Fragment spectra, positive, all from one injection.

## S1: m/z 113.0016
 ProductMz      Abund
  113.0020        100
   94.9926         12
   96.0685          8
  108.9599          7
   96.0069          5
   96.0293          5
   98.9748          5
Best ion formula, uncertain: CH6O4P+. A better scan would help confirm this. It comes off at 0.7 min.

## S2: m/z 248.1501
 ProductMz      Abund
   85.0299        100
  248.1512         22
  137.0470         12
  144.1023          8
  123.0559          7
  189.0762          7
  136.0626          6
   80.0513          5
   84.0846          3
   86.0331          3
Best ion formula, uncertain: C11H22NO5+. (p = 0.89). It comes off at 0.5 min.
Assigned peaks: 80.0513 C5H6N+; 85.0299 C4H5O2+; 136.0626 C4H10NO4+; 137.0470 C4H9O5+; 144.1023 C7H14NO2+; 189.0762 C8H13O5+; 248.1512 C11H22NO5+ precursor

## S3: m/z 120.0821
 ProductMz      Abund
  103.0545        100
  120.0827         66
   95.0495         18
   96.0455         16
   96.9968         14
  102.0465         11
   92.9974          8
Best ion formula, uncertain: C8H10N+. A better scan would help confirm this. (p = 0.83). It comes off at 1.1 min.
Assigned peaks: 103.0545 C8H7+; 120.0827 C8H10N+ precursor

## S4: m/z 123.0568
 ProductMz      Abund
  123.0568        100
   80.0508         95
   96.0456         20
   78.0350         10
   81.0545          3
Likely Nicotinamide, NC(=O)c1cccnc1 (C6H6N2O, [M+H]+). A better scan would help confirm this. (p = 0.71). It comes off at 1.0 min.
Assigned peaks: 78.0350 C5H4N+; 80.0508 C5H6N+; 96.0456 C5H6NO+; 123.0568 C6H7N2O+ precursor
Candidates for C6H6N2O [M+H]+, with the chance of each: Nicotinamide, NC(=O)c1cccnc1: 71%; something else: 29%

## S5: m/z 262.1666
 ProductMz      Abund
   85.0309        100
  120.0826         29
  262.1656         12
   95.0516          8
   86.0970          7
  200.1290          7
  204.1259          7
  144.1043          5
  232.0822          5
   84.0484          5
Best ion formula, uncertain: C12H24NO5+. A better scan would help confirm this. (p = 0.70). It comes off at 0.8 min.
Assigned peaks: 85.0309 C4H5O2+; 86.0970 C5H12N+; 95.0516 C6H7O+; 120.0826 C8H10N+; 144.1043 C7H14NO2+; 200.1290 C10H18NO3+; 204.1259 C9H18NO4+; 262.1656 C12H24NO5+ precursor

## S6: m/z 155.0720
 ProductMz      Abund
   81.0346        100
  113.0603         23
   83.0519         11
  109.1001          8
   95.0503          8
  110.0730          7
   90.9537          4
Best ion formula, uncertain: C8H11O3+. A better scan would help confirm this. (p = 0.70). It comes off at 2.3 min.
Assigned peaks: 81.0346 C5H5O+; 95.0503 C6H7O+; 113.0603 C6H9O2+
Candidates for C8H10O3 [M+H]+, with the chance of each: methyl 3-(furan-2-yl)propanoate, COC(=O)CCc1ccco1: 11%; something else: 89%

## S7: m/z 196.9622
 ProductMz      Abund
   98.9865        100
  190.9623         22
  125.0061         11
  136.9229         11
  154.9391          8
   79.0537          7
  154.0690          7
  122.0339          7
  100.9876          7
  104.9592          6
Likely inorganic or metal-containing ion. (p = 0.80). It comes off at 0.8 min.

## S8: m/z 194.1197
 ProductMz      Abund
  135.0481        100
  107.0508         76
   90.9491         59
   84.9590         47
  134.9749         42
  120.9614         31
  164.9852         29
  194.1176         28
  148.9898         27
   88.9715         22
Best ion formula, uncertain: C11H16NO2+. A better scan would help confirm this. Some main peaks are unassigned, so the spectrum may be mixed. It comes off at 2.1 min.

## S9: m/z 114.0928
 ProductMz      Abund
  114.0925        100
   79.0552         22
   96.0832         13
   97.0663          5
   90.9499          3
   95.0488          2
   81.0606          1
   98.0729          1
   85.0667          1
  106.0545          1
[M+H]+ of C6H11NO; best candidate, uncertain: Caprolactam, OC1=NCCCCC1. A better scan would help confirm this. (p = 0.62). It comes off at 2.2 min.
Assigned peaks: 79.0552 C6H7+; 96.0832 C6H10N+; 97.0663 C6H9O+; 114.0925 C6H12NO+ precursor
Candidates for C6H11NO [M+H]+, with the chance of each: Caprolactam, OC1=NCCCCC1: 62%; Cyclohexanone oxime, ON=C1CCCCC1: 3%; something else: 35%

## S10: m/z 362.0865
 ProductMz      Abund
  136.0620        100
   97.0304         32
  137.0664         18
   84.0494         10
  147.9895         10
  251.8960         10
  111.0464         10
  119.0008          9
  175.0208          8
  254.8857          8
Best ion formula, uncertain: C11H17N5O7P+. (p = 0.58). It comes off at 1.3 min.
Assigned peaks: 97.0304 C5H5O2+; 111.0464 C6H7O2+
Candidates for C11H16N5O7P [M+H]+, with the chance of each: COP(=O)(O)OCC1OC(n2cnc3c(N)ncnc32)C(O)C1O: 14%; 2'-O-methyladenosine 5'-monophosphate, COC1C(O)C(COP(=O)(O)O)OC1n1cnc2c(N)ncnc21: 11%; COC1C(COP(=O)(O)O)OC(n2cnc3c(N)ncnc32)C1O: 9%; Nc1ncnc2c1ncn2C1OC(CCOP(=O)(O)O)C(O)C1O: 4%; something else: 62%

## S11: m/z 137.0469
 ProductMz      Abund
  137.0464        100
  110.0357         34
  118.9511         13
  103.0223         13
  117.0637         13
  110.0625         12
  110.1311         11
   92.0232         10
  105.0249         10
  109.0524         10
Ion C5H5N4O+, likely [M+H]+ of C5H4N4O; structure open. It comes off at 1.2 min.

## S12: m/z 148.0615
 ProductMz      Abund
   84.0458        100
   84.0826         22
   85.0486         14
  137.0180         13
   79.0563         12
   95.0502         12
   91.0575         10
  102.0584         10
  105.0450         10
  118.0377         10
Ion C5H10NO4+, likely [M+H]+ of C5H9NO4; structure open. (p = 0.83). It comes off at 1.0 min.
Assigned peaks: 84.0458 C4H6NO+
Candidates for C5H9NO4 [M+H]+, with the chance of each: glutamic acid, NC(CCC(=O)O)C(=O)O: 18%; 3-hydroxypropionyl glycine, O=C(O)CNC(=O)CCO (in silico): 9%; 4-Hydroxyglutamate semialdehyde, NC(CC(O)C=O)C(=O)O: 3%; something else: 70%

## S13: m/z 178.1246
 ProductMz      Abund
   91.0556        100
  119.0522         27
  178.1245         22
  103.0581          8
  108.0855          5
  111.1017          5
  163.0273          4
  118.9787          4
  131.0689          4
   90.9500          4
Best ion formula, uncertain: C11H16NO+. A better scan would help confirm this. (p = 0.84). It comes off at 2.2 min.
Assigned peaks: 91.0556 C7H7+; 178.1245 C11H16NO+ precursor
Candidates for C11H16NO [M]+, with the chance of each: (2-formylphenyl)methyl-trimethylazanium, C[N+](C)(C)Cc1ccccc1C=O: 27%; (4-formylphenyl)methyl-trimethylazanium, C[N+](C)(C)Cc1ccc(C=O)cc1: 18%; trimethyl-(2-oxo-1-phenylethyl)azanium, C[N+](C)(C)C(C=O)c1ccccc1: 4%; trimethyl(phenacyl)azanium, C[N+](C)(C)CC(=O)c1ccccc1: 4%; something else: 47%

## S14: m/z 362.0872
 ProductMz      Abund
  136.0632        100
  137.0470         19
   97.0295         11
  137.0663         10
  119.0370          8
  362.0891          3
Ion C11H17N5O7P+, likely [M+H]+ of C11H16N5O7P; structure open. (p = 0.85). It comes off at 0.7 min.
Assigned peaks: 97.0295 C5H5O2+; 362.0891 C11H17N5O7P+ precursor
Candidates for C11H16N5O7P [M+H]+, with the chance of each: COP(=O)(O)OCC1OC(n2cnc3c(N)ncnc32)C(O)C1O: 30%; something else: 70%

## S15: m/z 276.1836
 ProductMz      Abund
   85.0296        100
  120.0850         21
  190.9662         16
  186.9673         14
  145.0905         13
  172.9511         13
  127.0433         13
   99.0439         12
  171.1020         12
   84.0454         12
Best ion formula, uncertain: C13H26NO5+. A better scan would help confirm this. (p = 0.74). It comes off at 1.0 min.
Assigned peaks: 84.0454 C4H6NO+; 85.0296 C4H5O2+; 99.0439 C5H7O2+; 171.1020 C9H15O3+

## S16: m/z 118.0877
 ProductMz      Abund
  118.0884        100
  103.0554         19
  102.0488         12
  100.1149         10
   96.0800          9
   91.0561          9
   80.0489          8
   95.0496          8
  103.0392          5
Ion formula C5H12NO2+; adduct and structure open. A better scan would help confirm this. It comes off at 0.5 min.

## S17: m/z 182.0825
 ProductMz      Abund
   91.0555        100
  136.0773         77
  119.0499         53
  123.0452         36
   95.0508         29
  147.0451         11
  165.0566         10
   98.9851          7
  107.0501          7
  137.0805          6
Likely Tyrosine, NC(Cc1ccc(O)cc1)C(=O)O (C9H11NO3, [M+H]+). Class: Carboxylic acids and derivatives. (p = 0.88). It comes off at 0.5 min.
Assigned peaks: 91.0555 C7H7+ benzyl/tropylium; 95.0508 C6H7O+ (*c1ccc(O)cc1); 107.0501 C7H7O+ hydroxybenzyl; 119.0499 C8H7O+; 123.0452 C7H7O2+; 136.0773 C8H10NO+ tyrosine immonium; 147.0451 C9H7O2+; 165.0566 C9H9O3+
Candidates for C9H11NO3 [M+H]+, with the chance of each: Tyrosine, NC(Cc1ccc(O)cc1)C(=O)O: 88%; something else: 12%

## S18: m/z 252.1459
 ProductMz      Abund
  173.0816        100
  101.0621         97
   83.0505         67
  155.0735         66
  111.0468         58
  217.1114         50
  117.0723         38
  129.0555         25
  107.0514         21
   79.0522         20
Best ion formula, uncertain: C10H22NO6+. This ion alone may not settle the call. (p = 0.81). It comes off at 2.3 min.
Assigned peaks: 83.0505 C5H7O+; 101.0621 C5H9O2+; 107.0514 C7H7O+; 111.0468 C6H7O2+; 117.0723 C9H9+; 129.0555 C6H9O3+; 173.0816 C8H13O4+; 217.1114 C10H17O5+

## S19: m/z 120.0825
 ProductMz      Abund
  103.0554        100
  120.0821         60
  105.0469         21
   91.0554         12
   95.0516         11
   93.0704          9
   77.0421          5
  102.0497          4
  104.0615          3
Best ion formula, uncertain: C8H10N+. A better scan would help confirm this. (p = 0.72). It comes off at 0.7 min.
Assigned peaks: 91.0554 C7H7+; 93.0704 C7H9+; 103.0554 C8H7+; 120.0821 C8H10N+ precursor

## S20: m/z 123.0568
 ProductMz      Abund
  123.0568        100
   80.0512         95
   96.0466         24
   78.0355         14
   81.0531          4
Likely Nicotinamide, NC(=O)c1cccnc1 (C6H6N2O, [M+H]+). Class: Pyridines and derivatives. A better scan would help confirm this. (p = 0.73). It comes off at 1.5 min.
Assigned peaks: 78.0355 C5H4N+; 80.0512 C5H6N+; 96.0466 C5H6NO+; 123.0568 C6H7N2O+ precursor
Candidates for C6H6N2O [M+H]+, with the chance of each: Nicotinamide, NC(=O)c1cccnc1: 73%; something else: 27%

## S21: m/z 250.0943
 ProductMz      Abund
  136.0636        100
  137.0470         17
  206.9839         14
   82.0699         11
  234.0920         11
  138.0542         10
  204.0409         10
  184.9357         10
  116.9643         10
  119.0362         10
Ion C10H12N5O3+, likely [M+H]+ of C10H11N5O3; structure open. A better scan would help confirm this. (p = 0.83). It comes off at 0.8 min.
Assigned peaks: 119.0362 C5H3N4+; 136.0636 C5H6N5+; 137.0470 C5H5N4O+; 204.0409 C9H6N3O3+

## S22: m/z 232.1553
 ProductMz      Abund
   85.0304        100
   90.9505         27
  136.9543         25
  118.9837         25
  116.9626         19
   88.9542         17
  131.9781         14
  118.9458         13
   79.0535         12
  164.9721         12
Ion formula C11H22NO4+; adduct and structure open. A better scan would help confirm this. Some main peaks are unassigned, so the spectrum may be mixed. It comes off at 1.6 min.

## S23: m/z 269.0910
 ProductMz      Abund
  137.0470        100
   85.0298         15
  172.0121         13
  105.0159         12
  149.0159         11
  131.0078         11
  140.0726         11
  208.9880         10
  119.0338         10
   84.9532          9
Ion C10H13N4O5+, likely [M+H]+ of C10H12N4O5; structure open. A better scan would help confirm this. (p = 0.80). It comes off at 1.3 min.
Assigned peaks: 85.0298 C4H5O2+; 119.0338 C4H7O4+; 137.0470 C5H5N4O+; 140.0726 C7H10NO2+
Candidates for C10H12N4O5 [M+H]+, with the chance of each: Allopurinol riboside, OCC1OC(n2ncc3c(O)ncnc32)C(O)C1O: 25%; Inosine, O=c1nc[nH]c2c1ncn2C1OC(CO)C(O)C1O: 6%; something else: 69%

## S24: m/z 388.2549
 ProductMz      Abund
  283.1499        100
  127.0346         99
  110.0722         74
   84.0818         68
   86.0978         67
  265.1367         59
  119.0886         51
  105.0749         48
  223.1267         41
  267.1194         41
Ion formula C16H38NO9+; adduct and structure open. A better scan would help confirm this. Some main peaks are unassigned, so the spectrum may be mixed. It comes off at 2.3 min.

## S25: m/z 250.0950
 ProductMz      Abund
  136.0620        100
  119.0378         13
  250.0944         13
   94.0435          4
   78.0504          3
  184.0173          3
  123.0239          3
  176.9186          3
Best ion formula, uncertain: C10H12N5O3+. A better scan would help confirm this. (p = 0.83). It comes off at 1.1 min.
Assigned peaks: 136.0620 C5H6N5+; 250.0944 C10H12N5O3+ precursor

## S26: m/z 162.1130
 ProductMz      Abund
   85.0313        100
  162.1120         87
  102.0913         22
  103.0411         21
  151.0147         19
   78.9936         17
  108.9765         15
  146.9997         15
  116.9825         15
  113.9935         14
Ion formula C7H16NO3+; adduct and structure open. Some main peaks are unassigned, so the spectrum may be mixed. It comes off at 1.0 min.

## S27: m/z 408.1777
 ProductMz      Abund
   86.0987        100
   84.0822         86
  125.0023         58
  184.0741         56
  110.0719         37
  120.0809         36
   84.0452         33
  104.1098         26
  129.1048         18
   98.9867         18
Best ion formula, uncertain: C17H31NO8P+. (p = 0.70). It comes off at 2.3 min.
Assigned peaks: 84.0452 C4H6NO+; 84.0822 C5H10N+; 86.0987 C5H12N+; 98.9867 H4O4P+; 120.0809 C8H10N+; 125.0023 C2H6O4P+; 184.0741 C5H15NO4P+

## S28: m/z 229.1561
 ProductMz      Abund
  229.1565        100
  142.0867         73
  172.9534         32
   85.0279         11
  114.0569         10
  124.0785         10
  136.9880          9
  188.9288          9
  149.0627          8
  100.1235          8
[M]+ of C11H21N2O3; best candidate, uncertain: Tmap, CC(C(=O)N1CCCC1C(=O)[O-])[N+](C)(C)C. A better scan would help confirm this. (p = 0.63). It comes off at 1.0 min.
Assigned peaks: 85.0279 C4H5O2+; 114.0569 C5H8NO2+; 124.0785 C7H10NO+; 142.0867 C7H12NO2+; 229.1565 C11H21N2O3+ precursor
Candidates for C11H20N2O3 [M]+, with the chance of each: Tmap, CC(C(=O)N1CCCC1C(=O)[O-])[N+](C)(C)C: 63%; something else: 37%

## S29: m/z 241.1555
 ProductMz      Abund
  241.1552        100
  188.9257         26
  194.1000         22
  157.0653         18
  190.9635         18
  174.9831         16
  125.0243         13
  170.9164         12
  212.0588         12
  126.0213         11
Best ion formula, uncertain: C12H21N2O3+. A better scan would help confirm this. It comes off at 1.0 min.

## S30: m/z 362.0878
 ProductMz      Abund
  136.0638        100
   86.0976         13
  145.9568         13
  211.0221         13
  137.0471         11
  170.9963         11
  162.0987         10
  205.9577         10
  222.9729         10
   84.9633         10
Ion C11H17N5O7P+, likely [M+H]+ of C11H16N5O7P; structure open. A better scan would help confirm this. (p = 0.75). It comes off at 1.7 min.
Assigned peaks: 86.0976 C5H12N+; 170.9963 C5H4N2O3P+
Candidates for C11H16N5O7P [M+H]+, with the chance of each: COP(=O)(O)OCC1OC(n2cnc3c(N)ncnc32)C(O)C1O: 15%; 2'-O-methyladenosine 5'-monophosphate, COC1C(O)C(COP(=O)(O)O)OC1n1cnc2c(N)ncnc21: 7%; COC1C(COP(=O)(O)O)OC(n2cnc3c(N)ncnc32)C1O: 7%; COCC1OC(n2cnc3c(N)ncnc32)C(O)C1OP(=O)(O)O: 3%; something else: 68%

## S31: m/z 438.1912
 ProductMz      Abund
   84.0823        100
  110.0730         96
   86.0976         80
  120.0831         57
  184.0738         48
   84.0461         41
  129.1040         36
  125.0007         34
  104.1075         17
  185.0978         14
Tentatively the lipid LPC 10:3;O2 (C18H32NO9P, [M+H]+). (p = 0.54). It comes off at 2.3 min.
Assigned peaks: 84.0461 C4H6NO+; 84.0823 C5H10N+; 86.0976 C5H12N+; 104.1075 C5H14NO+; 120.0831 C8H10N+; 125.0007 C2H6O4P+; 184.0738 C5H15NO4P+; 185.0978 C13H13O+

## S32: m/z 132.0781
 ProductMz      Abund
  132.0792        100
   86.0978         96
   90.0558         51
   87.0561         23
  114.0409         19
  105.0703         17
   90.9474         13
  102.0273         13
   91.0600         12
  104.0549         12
Ion formula C4H10N3O2+; adduct and structure open. A better scan would help confirm this. It comes off at 1.4 min.

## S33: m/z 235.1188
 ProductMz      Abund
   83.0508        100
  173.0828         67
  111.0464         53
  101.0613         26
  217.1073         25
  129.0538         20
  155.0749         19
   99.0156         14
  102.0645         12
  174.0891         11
[M+H]+ of C10H18O6; best candidate, uncertain: bis(2-hydroxyethyl) hexanedioate, O=C(CCCCC(=O)OCCO)OCCO. Class: Fatty Acyls. (p = 0.66). It comes off at 2.3 min.
Assigned peaks: 83.0508 C5H7O+; 101.0613 C5H9O2+; 111.0464 C6H7O2+; 129.0538 C6H9O3+; 173.0828 C8H13O4+; 217.1073 C10H17O5+
Candidates for C10H18O6 [M+H]+, with the chance of each: bis(2-hydroxyethyl) hexanedioate, O=C(CCCCC(=O)OCCO)OCCO: 66%; something else: 34%

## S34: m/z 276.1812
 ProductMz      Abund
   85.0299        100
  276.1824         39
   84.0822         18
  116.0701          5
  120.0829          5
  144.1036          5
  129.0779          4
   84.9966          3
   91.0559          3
Ion C13H26NO5+, likely [M+H]+ of C13H25NO5; structure open. (p = 0.80). It comes off at 2.2 min.
Assigned peaks: 84.0822 C5H10N+; 85.0299 C4H5O2+; 116.0701 C5H10NO2+; 120.0829 C8H10N+; 144.1036 C7H14NO2+; 276.1824 C13H26NO5+ precursor

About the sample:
Sample origin: Mus musculus
Mass spectrometer: maXis
Material: heart tissue
Health: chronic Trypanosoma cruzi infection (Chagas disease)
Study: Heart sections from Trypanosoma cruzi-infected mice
